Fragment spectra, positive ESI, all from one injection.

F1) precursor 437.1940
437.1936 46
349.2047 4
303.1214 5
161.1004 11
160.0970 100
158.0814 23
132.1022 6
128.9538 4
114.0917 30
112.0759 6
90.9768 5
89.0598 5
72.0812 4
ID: Best ion formula, uncertain: C24H30NaO6+. This scan alone may not settle the call. Some main peaks are unassigned, so the spectrum may be mixed. RT = 5.2 min

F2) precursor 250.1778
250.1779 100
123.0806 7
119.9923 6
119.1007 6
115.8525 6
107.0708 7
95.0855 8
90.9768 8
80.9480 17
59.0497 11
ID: Ion formula C13H25NNaO2+; adduct and structure open. This ion alone may not settle the call. RT = 5.2 min

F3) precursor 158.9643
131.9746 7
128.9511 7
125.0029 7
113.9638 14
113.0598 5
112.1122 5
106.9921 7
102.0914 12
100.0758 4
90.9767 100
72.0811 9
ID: Likely inorganic or metal-containing ion. This scan alone may not settle the call. Confidence 0.78. RT = 5.2 min

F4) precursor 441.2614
229.0478 12 C6H14O7P+
190.0714 32
173.0213 12 C3H10O6P+
172.0606 6
155.0106 100 C3H8O5P+
144.0660 6
126.0552 16
109.1016 5 C8H13+
98.9843 38 H4O4P+
95.0857 7 C7H11+
90.9767 10
83.0857 7 C6H11+
69.0703 8 C5H9+
57.0704 5 C4H9+
ID: A weak lead: LPG O-14:1, C20H41O8P, [M+H]+. Confidence 0.61. RT = 5.3 min

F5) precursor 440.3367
299.2374 12
229.0474 12
217.1952 24 C16H25+
190.0714 31 C7H12NO5+
162.0761 25 C6H12NO4+
155.0106 100
144.0657 12 C6H10NO3+
126.0553 20 C6H8NO2+
121.1014 13 C9H13+
98.9842 32
95.0858 11 C7H11+
90.9767 18
81.0701 18 C6H9+
67.0546 17 C5H7+
ID: Best ion formula, uncertain: C25H46NO5+. This scan alone may not settle the call. Confidence 0.73. RT = 5.3 min

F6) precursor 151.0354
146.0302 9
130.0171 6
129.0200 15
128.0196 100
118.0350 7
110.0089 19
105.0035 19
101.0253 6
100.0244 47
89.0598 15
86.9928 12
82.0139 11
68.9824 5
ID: Likely magnesium adduct ion: MgC5H7N2O2+. Confidence 0.79. RT = 5.3 min

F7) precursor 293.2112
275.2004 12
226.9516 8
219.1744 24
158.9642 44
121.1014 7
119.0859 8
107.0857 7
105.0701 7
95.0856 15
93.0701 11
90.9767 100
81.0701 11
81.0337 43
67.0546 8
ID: Ion formula C18H29O3+; adduct and structure open. Some main peaks are unassigned, so the spectrum may be mixed. RT = 5.3 min

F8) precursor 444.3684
303.2685 27
285.2579 14
190.0714 100 C7H12NO5+
144.0657 21 C6H10NO3+
135.1172 13 C10H15+
133.1016 18 C10H13+
126.0554 68 C6H8NO2+
121.1014 23 C9H13+
109.1014 27 C8H13+
95.0856 33 C7H11+
90.9767 13
83.0857 13 C6H11+
81.0701 22 C6H9+
67.0546 14 C5H7+
ID: A weak lead: CAR 18:0;O, C25H49NO5, [M+H]+. This scan alone may not settle the call. Confidence 0.62. RT = 5.3 min

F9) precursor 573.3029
553.4421 6
314.2771 20
313.2739 100 C19H37O3+
266.1177 6
155.0107 32 C3H8O5P+
133.0863 6 C6H13O3+
109.1014 6 C8H13+
98.9846 6 H4O4P+
95.0856 10 C7H11+
89.0597 8 C4H9O2+
85.1012 8 C6H13+
81.0700 10 C6H9+
71.0859 13 C5H11+
57.0704 16 C4H9+
ID: Probably LPI 16:0, C25H49O12P, as [M+H]+. Confidence 0.74. RT = 5.3 min

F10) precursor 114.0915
114.0916 100 precursor
97.0648 2 C6H9O+ (loss of NH3)
96.0808 7 C6H10N+ (loss of H2O)
86.0602 1 C4H8NO+ (loss of C2H4)
80.0346 3
79.0545 5 C6H7+ (loss of H2O + NH3)
72.9374 1
72.0811 7 C4H10N+ (loss of C2H2O)
72.0282 2
71.0294 17
70.0655 6 C4H8N+ (loss of C2H4O)
69.0703 5 C5H9+ (loss of CH3NO)
68.0499 2 C4H6N+ (loss of C2H6O)
55.0548 1 C4H7+ (loss of C2H5NO)
ID: C6H12NO+; most likely C6H11NO as [M+H]+. No structure assigned. Confidence 0.74. RT = 5.4 min

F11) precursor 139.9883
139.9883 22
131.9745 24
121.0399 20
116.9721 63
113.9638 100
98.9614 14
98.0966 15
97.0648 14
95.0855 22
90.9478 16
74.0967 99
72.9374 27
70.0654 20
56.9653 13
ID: Likely inorganic or metal-containing ion. This scan alone may not settle the call. Confidence 0.78. RT = 5.4 min

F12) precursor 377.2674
377.2664 100 precursor
281.2267 7 C21H29+ (loss of H9NaO4)
243.2106 8 C18H27+
217.1953 29 C16H25+
147.1171 7 C11H15+
133.1013 9 C10H13+
121.1015 7 C9H13+
103.0390 10 C4H7O3+
95.0856 12 C7H11+
93.0700 7 C7H9+
83.0856 7 C6H11+
81.0701 15 C6H9+
81.0337 7 C5H5O+
67.0546 14 C5H7+
ID: Best ion formula, uncertain: C21H38NaO4+. Confidence 0.64. RT = 5.4 min

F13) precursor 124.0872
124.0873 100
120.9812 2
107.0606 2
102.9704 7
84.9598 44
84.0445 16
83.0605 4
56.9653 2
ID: Best ion formula, uncertain: C6H10N3+. The call may need more than this one scan. RT = 5.4 min

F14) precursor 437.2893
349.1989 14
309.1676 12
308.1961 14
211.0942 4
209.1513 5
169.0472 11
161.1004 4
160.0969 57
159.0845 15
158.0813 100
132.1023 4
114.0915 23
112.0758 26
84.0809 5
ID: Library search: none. No formula scored well. Small ions: 160.0969 C7H14NO3+, 158.0813 C7H12NO3+, 114.0915 C6H12NO+, 112.0758 C6H10NO+. RT = 5.4 min

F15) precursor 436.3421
349.1985 5
309.1671 6
308.1958 13
169.0474 8
160.0969 16 C7H14NO3+
159.0847 9
158.0813 100 C7H12NO3+
114.0917 8 C6H12NO+
112.0759 28 C6H10NO+
ID: Best ion formula, uncertain: C26H46NO4+. Confidence 0.81. RT = 5.4 min
